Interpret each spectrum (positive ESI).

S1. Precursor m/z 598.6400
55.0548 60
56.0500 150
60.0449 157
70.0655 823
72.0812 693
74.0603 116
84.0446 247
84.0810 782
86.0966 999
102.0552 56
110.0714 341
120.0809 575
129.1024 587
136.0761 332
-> By mass alone: 136.0761 C8H10NO+, 129.1024 C6H13N2O+, 120.0809 C8H10N+, 110.0714 C5H8N3+, 102.0552 C4H8NO2+, 86.0966 C5H12N+, 84.0810 C5H10N+, 84.0446 C4H6NO+, 74.0603 C3H8NO+, 72.0812 C4H10N+, 70.0655 C4H8N+, 60.0449 C2H6NO+, 56.0500 C3H6N+, 55.0548 C4H7+. Possible markers: 136.0761 (tyrosine immonium), 120.0809 (phenylalanine immonium), 110.0714 (histidine immonium). Eluted at 268 s.

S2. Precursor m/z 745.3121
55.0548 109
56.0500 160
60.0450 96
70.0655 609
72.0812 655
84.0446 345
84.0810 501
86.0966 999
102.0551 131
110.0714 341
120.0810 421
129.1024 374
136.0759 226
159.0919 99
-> By mass alone: 159.0919 C10H11N2+, 136.0759 C8H10NO+, 129.1024 C6H13N2O+, 120.0810 C8H10N+, 110.0714 C5H8N3+, 102.0551 C4H8NO2+, 86.0966 C5H12N+, 84.0810 C5H10N+, 84.0446 C4H6NO+, 72.0812 C4H10N+, 70.0655 C4H8N+, 60.0450 C2H6NO+, 56.0500 C3H6N+, 55.0548 C4H7+. Possible markers: 136.0759 (tyrosine immonium), 120.0810 (phenylalanine immonium), 110.0714 (histidine immonium). Eluted at 278 s.

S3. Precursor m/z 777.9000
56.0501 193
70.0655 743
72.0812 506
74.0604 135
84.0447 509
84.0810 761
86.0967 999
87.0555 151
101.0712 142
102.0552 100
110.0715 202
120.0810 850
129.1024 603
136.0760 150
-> By mass alone: 136.0760 C8H10NO+, 129.1024 C6H13N2O+, 120.0810 C8H10N+, 110.0715 C5H8N3+, 102.0552 C4H8NO2+, 101.0712 C4H9N2O+, 87.0555 C3H7N2O+, 86.0967 C5H12N+, 84.0810 C5H10N+, 84.0447 C4H6NO+, 74.0604 C3H8NO+, 72.0812 C4H10N+, 70.0655 C4H8N+, 56.0501 C3H6N+. Possible markers: 120.0810 (phenylalanine immonium), 110.0715 (histidine immonium), 86.0967 (leucine or isoleucine immonium). Eluted at 251 s.

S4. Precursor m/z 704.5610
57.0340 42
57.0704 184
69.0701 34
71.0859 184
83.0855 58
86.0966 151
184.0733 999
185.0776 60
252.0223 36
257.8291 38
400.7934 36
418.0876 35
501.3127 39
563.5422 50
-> Best ion formula, uncertain: C39H79NO7P+. Likely class: Glycerophospholipids. Eluted at 523 s.
Assigned peaks: m/z 563.5422 C37H71O3+ | m/z 184.0733 C5H15NO4P+ | m/z 86.0966 C5H12N+ | m/z 83.0855 C6H11+ | m/z 71.0859 C5H11+ | m/z 57.0704 C4H9+ | m/z 57.0340 C3H5O+

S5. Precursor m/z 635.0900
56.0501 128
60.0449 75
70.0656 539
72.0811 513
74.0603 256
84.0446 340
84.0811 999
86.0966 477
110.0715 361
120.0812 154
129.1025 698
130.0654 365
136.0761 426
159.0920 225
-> By mass alone: 159.0920 C10H11N2+, 136.0761 C8H10NO+, 130.0654 C9H8N+, 129.1025 C6H13N2O+, 120.0812 C8H10N+, 110.0715 C5H8N3+, 86.0966 C5H12N+, 84.0811 C5H10N+, 84.0446 C4H6NO+, 74.0603 C3H8NO+, 72.0811 C4H10N+, 70.0656 C4H8N+, 60.0449 C2H6NO+, 56.0501 C3H6N+. Possible markers: 159.0920 (tryptophan immonium), 136.0761 (tyrosine immonium), 130.0654 (indole methylene). Eluted at 208 s.

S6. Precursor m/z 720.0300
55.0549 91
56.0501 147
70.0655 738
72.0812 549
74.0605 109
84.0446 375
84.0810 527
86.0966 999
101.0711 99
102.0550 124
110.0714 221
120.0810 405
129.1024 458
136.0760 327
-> By mass alone: 136.0760 C8H10NO+, 129.1024 C6H13N2O+, 120.0810 C8H10N+, 110.0714 C5H8N3+, 102.0550 C4H8NO2+, 101.0711 C4H9N2O+, 86.0966 C5H12N+, 84.0810 C5H10N+, 84.0446 C4H6NO+, 74.0605 C3H8NO+, 72.0812 C4H10N+, 70.0655 C4H8N+, 56.0501 C3H6N+, 55.0549 C4H7+. Possible markers: 136.0760 (tyrosine immonium), 120.0810 (phenylalanine immonium), 110.0714 (histidine immonium). Eluted at 276 s.

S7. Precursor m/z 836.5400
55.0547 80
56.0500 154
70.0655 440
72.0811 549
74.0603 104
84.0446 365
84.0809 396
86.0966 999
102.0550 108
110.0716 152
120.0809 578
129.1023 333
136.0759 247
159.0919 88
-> By mass alone: 159.0919 C10H11N2+, 136.0759 C8H10NO+, 129.1023 C6H13N2O+, 120.0809 C8H10N+, 110.0716 C5H8N3+, 102.0550 C4H8NO2+, 86.0966 C5H12N+, 84.0809 C5H10N+, 84.0446 C4H6NO+, 74.0603 C3H8NO+, 72.0811 C4H10N+, 70.0655 C4H8N+, 56.0500 C3H6N+, 55.0547 C4H7+. Possible markers: 136.0759 (tyrosine immonium), 120.0809 (phenylalanine immonium), 110.0716 (histidine immonium). Eluted at 346 s.

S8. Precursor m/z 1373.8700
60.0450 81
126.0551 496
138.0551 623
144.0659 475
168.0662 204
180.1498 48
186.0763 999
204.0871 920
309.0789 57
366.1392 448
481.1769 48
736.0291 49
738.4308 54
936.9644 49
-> By mass alone: 168.0662 C8H10NO3+, 144.0659 C6H10NO3+, 138.0551 C7H8NO2+, 126.0551 C6H8NO2+, 60.0450 C2H6NO+. Eluted at 712 s.

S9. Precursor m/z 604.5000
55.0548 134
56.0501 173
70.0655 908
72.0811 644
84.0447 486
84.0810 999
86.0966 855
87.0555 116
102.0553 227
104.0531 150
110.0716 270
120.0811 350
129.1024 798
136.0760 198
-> Formula candidates: C31H66N5O6+ 0.10. By mass alone: 136.0760 C8H10NO+, 129.1024 C6H13N2O+, 120.0811 C8H10N+, 110.0716 C5H8N3+, 102.0553 C4H8NO2+, 87.0555 C3H7N2O+, 86.0966 C5H12N+, 84.0810 C5H10N+, 84.0447 C4H6NO+, 72.0811 C4H10N+, 70.0655 C4H8N+, 56.0501 C3H6N+, 55.0548 C4H7+. Possible markers: 136.0760 (tyrosine immonium), 120.0811 (phenylalanine immonium), 110.0716 (histidine immonium). Eluted at 230 s.

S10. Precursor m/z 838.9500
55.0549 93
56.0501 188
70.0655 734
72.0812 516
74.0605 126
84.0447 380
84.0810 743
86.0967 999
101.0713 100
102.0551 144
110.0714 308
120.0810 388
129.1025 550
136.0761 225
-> By mass alone: 136.0761 C8H10NO+, 129.1025 C6H13N2O+, 120.0810 C8H10N+, 110.0714 C5H8N3+, 102.0551 C4H8NO2+, 101.0713 C4H9N2O+, 86.0967 C5H12N+, 84.0810 C5H10N+, 84.0447 C4H6NO+, 74.0605 C3H8NO+, 72.0812 C4H10N+, 70.0655 C4H8N+, 56.0501 C3H6N+, 55.0549 C4H7+. Possible markers: 136.0761 (tyrosine immonium), 120.0810 (phenylalanine immonium), 110.0714 (histidine immonium). Eluted at 266 s.

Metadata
Organism or sample type: Mus musculus
Mass spectrometer: Q Exactive
Sample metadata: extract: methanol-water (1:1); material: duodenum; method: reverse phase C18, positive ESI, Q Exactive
Dataset: ABX 3D Mouse Plates 1-16
Accession: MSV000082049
